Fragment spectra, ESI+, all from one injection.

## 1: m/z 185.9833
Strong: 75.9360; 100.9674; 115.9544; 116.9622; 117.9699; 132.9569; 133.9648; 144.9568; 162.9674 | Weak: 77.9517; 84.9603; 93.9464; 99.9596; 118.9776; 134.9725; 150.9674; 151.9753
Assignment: Reads as inorganic or metal-containing ion. tR 0.5 min.

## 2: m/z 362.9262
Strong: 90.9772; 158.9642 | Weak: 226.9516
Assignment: Reads as inorganic or metal-containing ion. tR 0.6 min.

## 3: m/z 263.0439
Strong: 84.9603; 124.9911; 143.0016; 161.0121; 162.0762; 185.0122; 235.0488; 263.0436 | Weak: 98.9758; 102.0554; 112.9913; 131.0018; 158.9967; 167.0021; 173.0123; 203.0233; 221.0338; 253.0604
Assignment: Probably not a sample metabolite as such: calcium adduct ion, CaC8H15O7+. tR 0.8 min.

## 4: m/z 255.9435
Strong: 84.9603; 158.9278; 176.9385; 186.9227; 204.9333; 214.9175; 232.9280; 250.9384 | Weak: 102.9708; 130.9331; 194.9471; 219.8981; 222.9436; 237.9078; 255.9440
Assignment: Reads as inorganic or metal-containing ion. tR 0.5 min.

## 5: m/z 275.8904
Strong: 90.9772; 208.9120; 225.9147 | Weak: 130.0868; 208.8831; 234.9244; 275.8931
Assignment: Reads as inorganic or metal-containing ion. tR 0.5 min.

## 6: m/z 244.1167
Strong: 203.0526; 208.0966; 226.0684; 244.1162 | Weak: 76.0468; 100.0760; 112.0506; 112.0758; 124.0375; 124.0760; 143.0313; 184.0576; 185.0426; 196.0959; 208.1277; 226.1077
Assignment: The ion is C9H19NNaO5+. Another ion of the same compound would help confirm this. tR 0.6 min.

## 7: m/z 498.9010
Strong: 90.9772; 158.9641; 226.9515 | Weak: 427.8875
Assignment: Probably not a sample metabolite as such: salt cluster ion, C7H3O10F6Na6+. tR 0.6 min.

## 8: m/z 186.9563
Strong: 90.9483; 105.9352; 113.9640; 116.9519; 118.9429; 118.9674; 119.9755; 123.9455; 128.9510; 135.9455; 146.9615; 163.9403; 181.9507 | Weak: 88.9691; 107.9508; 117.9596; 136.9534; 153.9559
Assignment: Reads as inorganic or metal-containing ion. tR 0.6 min.

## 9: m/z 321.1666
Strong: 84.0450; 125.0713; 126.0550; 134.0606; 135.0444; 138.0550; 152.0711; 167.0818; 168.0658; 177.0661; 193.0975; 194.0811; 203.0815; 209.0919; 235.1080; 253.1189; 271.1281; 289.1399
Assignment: Likely formula C13H24N2O7 ([M+H]+, ion C13H25N2O7+). tR 0.8 min.
Peak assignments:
289.1399 C12H21N2O6+ (CH4O lost)
253.1189 C12H17N2O4+ (CH8O3 lost)
235.1080 C12H15N2O3+ (CH10O4 lost)
209.0919 C10H13N2O3+
203.0815 C11H11N2O2+
194.0811 C10H12NO3+
193.0975 C10H13N2O2+
168.0658 C8H10NO3+
167.0818 C8H11N2O2+
152.0711 C8H10NO2+
138.0550 C7H8NO2+
135.0444 C8H7O2+
134.0606 C8H8NO+
126.0550 C6H8NO2+
125.0713 C6H9N2O+
84.0450 C4H6NO+

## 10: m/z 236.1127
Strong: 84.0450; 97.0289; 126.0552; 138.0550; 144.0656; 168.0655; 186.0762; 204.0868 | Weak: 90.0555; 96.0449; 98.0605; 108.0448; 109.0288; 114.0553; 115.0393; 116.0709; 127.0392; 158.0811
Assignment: [M+H]+ of C9H17NO6; probably Methyl 2-acetamido-2-deoxy-glucopyranoside, COC1OC(CO)C(O)C(O)C1NC(C)=O or a near isomer. Likely class: Organooxygen compounds. tR 0.8 min.
Peak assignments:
204.0868 C8H14NO5+ (CH4O lost)
186.0762 C8H12NO4+ (CH6O2 lost)
168.0655 C8H10NO3+ (CH8O3 lost)
158.0811 C7H12NO3+ (C2H6O3 lost)
144.0656 C6H10NO3+ (C3H8O3 lost)
138.0550 C7H8NO2+ (C2H10O4 lost)
127.0392 C6H7O3+
126.0552 C6H8NO2+
116.0709 C5H10NO2+
115.0393 C5H7O3+
114.0553 C5H8NO2+
109.0288 C6H5O2+
108.0448 C6H6NO+
98.0605 C5H8NO+
97.0289 C5H5O2+
96.0449 C5H6NO+
90.0555 C3H8NO2+
84.0450 C4H6NO+

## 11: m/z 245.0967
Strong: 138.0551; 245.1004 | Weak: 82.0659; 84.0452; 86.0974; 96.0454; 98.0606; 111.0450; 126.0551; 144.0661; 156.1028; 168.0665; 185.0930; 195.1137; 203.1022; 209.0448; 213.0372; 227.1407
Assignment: Low-mass fragments fit 168.0665 C8H10NO3+, 156.1028 C8H14NO2+, 144.0661 C6H10NO3+, 111.0450 C6H7O2+, 98.0606 C5H8NO+, 96.0454 C5H6NO+, 86.0974 C5H12N+, 84.0452 C4H6NO+, 82.0659 C5H8N+. Often a marker: 84.0452 (glutamate or glutamine fragment); isomers are possible. Formula candidates: C10H17N2O3S+ 0.11. tR 0.9 min.

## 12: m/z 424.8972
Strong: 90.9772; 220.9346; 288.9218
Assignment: Reads as inorganic or metal-containing ion. This scan alone may not settle the call. tR 0.6 min.

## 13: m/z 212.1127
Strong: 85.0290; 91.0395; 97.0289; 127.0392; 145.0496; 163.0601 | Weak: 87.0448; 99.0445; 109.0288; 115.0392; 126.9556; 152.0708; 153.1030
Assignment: [M+NH4]+ of C7H14O6; a weak lead is Methyl beta-galactoside, COC1OC(CO)C(O)C(O)C1O or something close to it. tR 0.7 min.
Ranked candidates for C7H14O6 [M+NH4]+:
Methyl beta-galactoside, COC1OC(CO)C(O)C(O)C1O 0.51
1-(5-hydroxy-4-methoxy-1,3-dioxan-2-yl)ethane-1,2-diol, COC1OC(C(O)CO)OCC1O 0.11
none of these 0.38
Peak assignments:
163.0601 C6H11O5+ (CH7NO lost)
145.0496 C6H9O4+ (CH9NO2 lost)
127.0392 C6H7O3+ (CH11NO3 lost)
109.0288 C6H5O2+
99.0445 C5H7O2+
97.0289 C5H5O2+
91.0395 C3H7O3+
87.0448 C4H7O2+
85.0290 C4H5O2+

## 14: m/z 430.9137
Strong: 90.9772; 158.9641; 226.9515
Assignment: Probably not a sample metabolite as such: salt cluster ion, C6H6O12Na7+. tR 0.6 min.

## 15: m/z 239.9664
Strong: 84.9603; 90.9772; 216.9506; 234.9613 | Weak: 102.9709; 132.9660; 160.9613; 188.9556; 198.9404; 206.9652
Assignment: Reads as inorganic or metal-containing ion. tR 0.5 min.

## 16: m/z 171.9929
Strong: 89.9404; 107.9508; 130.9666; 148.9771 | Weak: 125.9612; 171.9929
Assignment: Reads as inorganic or metal-containing ion. tR 0.4 min.

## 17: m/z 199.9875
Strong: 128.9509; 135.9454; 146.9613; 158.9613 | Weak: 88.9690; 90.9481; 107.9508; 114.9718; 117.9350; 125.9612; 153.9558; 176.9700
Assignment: Reads as inorganic or metal-containing ion. tR 0.3 min.

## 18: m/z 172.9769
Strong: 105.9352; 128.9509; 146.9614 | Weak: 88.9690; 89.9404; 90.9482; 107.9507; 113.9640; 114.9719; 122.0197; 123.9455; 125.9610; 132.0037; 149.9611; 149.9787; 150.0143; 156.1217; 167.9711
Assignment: Reads as inorganic or metal-containing ion. tR 0.8 min.

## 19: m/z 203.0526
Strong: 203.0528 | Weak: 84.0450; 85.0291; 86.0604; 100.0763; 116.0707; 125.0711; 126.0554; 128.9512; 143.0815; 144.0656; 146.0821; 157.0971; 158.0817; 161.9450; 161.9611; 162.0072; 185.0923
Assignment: Low-mass fragments fit 84.0450 C4H6NO+. Often a marker: 84.0450 (glutamate or glutamine fragment); isomers are possible. tR 0.6 min.

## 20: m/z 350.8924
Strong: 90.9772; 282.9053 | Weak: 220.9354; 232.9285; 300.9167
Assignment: Reads as inorganic or metal-containing ion. tR 0.5 min.

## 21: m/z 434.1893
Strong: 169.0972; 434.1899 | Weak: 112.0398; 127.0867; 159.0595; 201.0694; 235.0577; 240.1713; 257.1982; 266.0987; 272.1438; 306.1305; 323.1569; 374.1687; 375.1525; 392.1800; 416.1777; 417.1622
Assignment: Likely formula C17H31N5O4S2 ([M+H]+, ion C17H32N5O4S2+). This scan alone may not settle the call. tR 0.8 min.
Peak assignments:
434.1899 C17H32N5O4S2+ precursor
417.1622 C17H29N4O4S2+ (NH3 lost)
416.1777 C17H30N5O3S2+ (H2O lost)
392.1800 C15H30N5O3S2+ (C2H2O lost)
375.1525 C15H27N4O3S2+ (C2H5NO lost)
374.1687 C15H28N5O2S2+ (C2H4O2 lost)
323.1569 C12H27N4O2S2+
306.1305 C12H24N3O2S2+
272.1438 C12H22N3O2S+
266.0987 C9H20N3O2S2+
257.1982 C12H25N4O2+
240.1713 C12H22N3O2+
169.0972 C8H13N2O2+
159.0595 C6H11N2OS+
127.0867 C6H11N2O+
112.0398 C5H6NO2+

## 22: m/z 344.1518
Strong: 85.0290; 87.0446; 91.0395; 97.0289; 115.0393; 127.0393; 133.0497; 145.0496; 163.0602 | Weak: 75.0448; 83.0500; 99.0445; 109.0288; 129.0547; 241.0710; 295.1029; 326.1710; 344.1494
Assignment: Low-mass fragments fit 115.0393 C5H7O3+, 97.0289 C5H5O2+, 91.0395 C3H7O3+, 87.0446 C4H7O2+, 85.0290 C4H5O2+, 83.0500 C5H7O+, 75.0448 C3H7O2+. Formula candidates: C16H26NO5S+ 0.29. tR 0.6 min.

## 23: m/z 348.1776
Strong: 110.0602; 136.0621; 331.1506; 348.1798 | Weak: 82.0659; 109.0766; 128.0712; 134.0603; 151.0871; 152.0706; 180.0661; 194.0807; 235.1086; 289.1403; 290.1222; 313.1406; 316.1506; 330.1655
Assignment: Ion formula probably C14H26N3O7+. tR 0.6 min.
Peak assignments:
348.1798 C14H26N3O7+ precursor
331.1506 C14H23N2O7+ (NH3 lost)
330.1655 C14H24N3O6+ (H2O lost)
316.1506 C13H22N3O6+ (CH4O lost)
313.1406 C14H21N2O6+ (H2O + NH3 lost)
289.1403 C12H21N2O6+ (C2H5NO lost)
235.1086 C12H15N2O3+
180.0661 C9H10NO3+
152.0706 C8H10NO2+
151.0871 C8H11N2O+
134.0603 C8H8NO+
128.0712 C6H10NO2+
110.0602 C6H8NO+
109.0766 C6H9N2+
82.0659 C5H8N+

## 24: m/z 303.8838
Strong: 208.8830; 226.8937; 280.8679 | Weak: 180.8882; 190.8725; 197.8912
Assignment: Reads as inorganic or metal-containing ion. tR 0.4 min.

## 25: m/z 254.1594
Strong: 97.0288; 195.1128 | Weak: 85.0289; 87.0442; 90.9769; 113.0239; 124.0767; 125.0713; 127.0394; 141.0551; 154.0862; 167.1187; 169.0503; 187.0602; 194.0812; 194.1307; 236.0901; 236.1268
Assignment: Ion formula probably C11H20N5O2+. The call may need more than this one scan. tR 0.8 min.
Ranked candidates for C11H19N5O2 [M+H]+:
Verpacamide A, NC(N)=NCCCC1NC(=O)C2CCCN2C1=O 0.30
none of these 0.70
Peak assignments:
195.1128 C10H15N2O2+ (CH5N3 lost)
167.1187 C9H15N2O+ (C2H5N3O lost)
154.0862 C8H12NO2+
125.0713 C6H9N2O+
124.0767 C7H10NO+
97.0288 C5H5O2+
87.0442 C4H7O2+
85.0289 C4H5O2+

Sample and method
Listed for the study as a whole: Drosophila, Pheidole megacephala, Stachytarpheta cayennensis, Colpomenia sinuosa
Mass spectrometer: Q Exactive
This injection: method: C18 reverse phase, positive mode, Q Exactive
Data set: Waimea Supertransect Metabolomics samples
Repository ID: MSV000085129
